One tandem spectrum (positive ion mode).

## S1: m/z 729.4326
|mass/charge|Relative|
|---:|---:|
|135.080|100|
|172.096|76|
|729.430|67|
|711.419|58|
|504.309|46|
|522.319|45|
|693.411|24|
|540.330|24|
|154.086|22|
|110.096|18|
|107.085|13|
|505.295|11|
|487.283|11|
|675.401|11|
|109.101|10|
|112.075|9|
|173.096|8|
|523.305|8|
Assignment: Precursor loses H2O to 711.419. Fragments with one fitting formula: 172.096 C8H14NO3+, 154.086 C8H12NO2+, 135.080 C9H11O+, 112.075 C6H10NO+, 110.096 C7H12N+, 109.101 C8H13+, 107.085 C8H11+. It comes off at 336 s.

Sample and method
Source given for the study: environmental samples
Acquired on: LTQ Orbitrap Elite
Sample: method: LC-MS/MS positive mode, LTQ Orbitrap Elite; extract: PPL solid-phase extraction; latitude and longitude as deposited: 32.87 N, 117.26 W; material: seawater or river water; setting: surf zone
Data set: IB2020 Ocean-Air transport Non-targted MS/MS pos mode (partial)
